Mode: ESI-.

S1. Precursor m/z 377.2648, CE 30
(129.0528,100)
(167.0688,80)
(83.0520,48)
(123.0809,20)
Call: Best ion formula, uncertain: C23H37O4-. A better scan would help confirm this. Much of the strong signal is not assigned to this ion. Retention 2.6 min.

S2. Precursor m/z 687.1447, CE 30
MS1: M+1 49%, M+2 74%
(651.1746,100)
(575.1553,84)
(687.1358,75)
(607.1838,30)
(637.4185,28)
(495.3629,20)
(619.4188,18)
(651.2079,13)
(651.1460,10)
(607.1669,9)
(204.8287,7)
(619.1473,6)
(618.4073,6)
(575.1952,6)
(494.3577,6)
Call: Formula candidates: C26H37ClO17P-, score 0.13. Retention 2.6 min.

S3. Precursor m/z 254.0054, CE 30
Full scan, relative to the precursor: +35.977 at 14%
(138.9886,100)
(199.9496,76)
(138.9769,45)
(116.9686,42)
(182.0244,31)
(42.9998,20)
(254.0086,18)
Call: Formula candidates: C6H9NO8P-, score 0.16. Retention 2.7 min.

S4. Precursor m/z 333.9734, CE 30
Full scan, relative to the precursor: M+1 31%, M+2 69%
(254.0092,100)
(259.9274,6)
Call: Losses from the precursor: HPO3 to 254.0092. Retention 2.7 min.

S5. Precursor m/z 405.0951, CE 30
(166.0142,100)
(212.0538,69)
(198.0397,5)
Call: Formula candidates: C19H21N2O4S2-, score 0.30; C18H17N2O9-, score 0.19. Retention 2.7 min.

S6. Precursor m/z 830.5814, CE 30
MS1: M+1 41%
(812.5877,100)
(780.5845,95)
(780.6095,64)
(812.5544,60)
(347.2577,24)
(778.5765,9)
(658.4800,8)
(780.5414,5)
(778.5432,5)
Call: Best ion formula, uncertain: C45H83NO10P-. What was isolated is the M+2 isotope of that ion. Retention 2.7 min.

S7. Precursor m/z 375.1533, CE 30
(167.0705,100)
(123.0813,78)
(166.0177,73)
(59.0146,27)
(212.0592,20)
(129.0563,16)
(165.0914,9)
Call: Formula candidates: C19H23N2O6-, score 0.23; C17H28O7P-, score 0.10. By mass alone: 59.0146 C2H3O2-. The spectrum may be mixed. Retention 2.7 min.

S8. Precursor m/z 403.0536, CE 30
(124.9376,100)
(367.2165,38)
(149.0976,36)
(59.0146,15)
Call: Reads as inorganic or metal-containing ion. A better scan would help confirm this. The spectrum may be mixed. Retention 2.7 min.

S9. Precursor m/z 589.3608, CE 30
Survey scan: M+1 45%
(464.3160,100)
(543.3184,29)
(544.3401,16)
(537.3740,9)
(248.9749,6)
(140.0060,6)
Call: Losses from the precursor: CH3NO to 544.3401, C2H6O to 543.3184. Retention 2.8 min.

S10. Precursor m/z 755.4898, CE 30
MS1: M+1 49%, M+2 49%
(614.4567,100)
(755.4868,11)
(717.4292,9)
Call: Formula candidates: C41H71O12-, score 0.10; C48H68ClN2O3-, score 0.10. Retention 2.9 min.

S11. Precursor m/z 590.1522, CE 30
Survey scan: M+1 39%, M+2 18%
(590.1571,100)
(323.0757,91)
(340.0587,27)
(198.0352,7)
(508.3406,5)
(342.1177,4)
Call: Formula candidates: C27H28NO14-, score 0.39. Retention 2.9 min.

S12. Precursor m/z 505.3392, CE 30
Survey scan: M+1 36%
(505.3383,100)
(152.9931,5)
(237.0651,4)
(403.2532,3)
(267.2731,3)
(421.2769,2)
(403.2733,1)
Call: Formula candidates: C27H45N4O5-, score 0.11. Retention 2.9 min.

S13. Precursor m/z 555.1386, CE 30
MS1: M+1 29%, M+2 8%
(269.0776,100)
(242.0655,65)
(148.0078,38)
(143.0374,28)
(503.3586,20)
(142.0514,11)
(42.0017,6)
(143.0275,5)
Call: Formula candidates: C22H27N4O11S-, score 0.25. Retention 2.9 min.

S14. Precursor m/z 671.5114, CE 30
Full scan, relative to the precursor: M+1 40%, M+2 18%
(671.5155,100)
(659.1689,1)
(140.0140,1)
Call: Best ion formula, uncertain: C37H72N2O6P-. A better scan would help confirm this. Retention 2.9 min.

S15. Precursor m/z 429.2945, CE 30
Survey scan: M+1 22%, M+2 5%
(399.2856,100) "C21H39N2O5- loss of CH2O"
(429.3008,50) "C22H41N2O6- (precursor)"
(141.0654,45) "C6H9N2O2-"
(190.0563,43)
(309.1382,30)
(129.0700,20) "C10H9-"
(104.0343,18) "C3H6NO3-"
(159.0790,9)
(347.1355,6)
Call: C22H41N2O6-; most likely C22H42N2O6 as [M-H]-. No structure assigned. Likely class: Carboxylic acids and derivatives. A better scan would help confirm this. Retention 2.9 min.
Structure candidates for C22H42N2O6 [M-H]-, most likely first: N-3-hydroxy-13-methyl-hexadecanoyl glycyl-serine, CC(C)CCCCCCCCCCCC(O)CC(=O)NCC(=O)NC(CO)C(=O)O, p=0.22; CCCCCCCCCCCCCCC(O)CC(=O)NCC(=O)NC(CO)C(=O)O (in silico), p=0.07; none of these, p=0.71

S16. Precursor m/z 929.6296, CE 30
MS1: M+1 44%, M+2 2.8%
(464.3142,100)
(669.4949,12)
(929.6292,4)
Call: A weak lead: LPE O-18:1, C23H48NO6P, [2M-H]-. Another ion of the same compound would help confirm this. Retention 3.0 min.

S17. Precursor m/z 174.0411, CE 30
(43.0191,100) "C2H3O-"
(42.0008,66)
(56.0161,19)
(45.0355,17) "C2H5O-"
(74.0293,15)
Call: Best ion formula, uncertain: C6H8NO5-. Retention 3.0 min.

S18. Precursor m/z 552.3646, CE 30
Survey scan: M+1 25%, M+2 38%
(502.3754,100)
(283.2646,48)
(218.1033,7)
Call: Ion formula C27H55NO8P-; adduct and structure open. Another ion of the same compound would help confirm this. Retention 3.0 min.

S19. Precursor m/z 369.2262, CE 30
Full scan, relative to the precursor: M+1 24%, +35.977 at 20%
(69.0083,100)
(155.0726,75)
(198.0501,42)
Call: Best ion formula, uncertain: C20H33O6-. A better scan would help confirm this. Much of the strong signal is not assigned to this ion. Retention 3.0 min.

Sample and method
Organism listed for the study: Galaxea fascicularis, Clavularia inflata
Acquired on: ABI Sciex 6600 TripleTOF
Study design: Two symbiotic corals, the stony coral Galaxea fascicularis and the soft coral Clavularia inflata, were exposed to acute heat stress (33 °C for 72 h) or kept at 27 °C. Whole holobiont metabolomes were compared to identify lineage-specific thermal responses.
Method: HILIC, negative mode
Treatment: control (27 °C)
Time: 72 h
Material: whole coral holobiont
Study: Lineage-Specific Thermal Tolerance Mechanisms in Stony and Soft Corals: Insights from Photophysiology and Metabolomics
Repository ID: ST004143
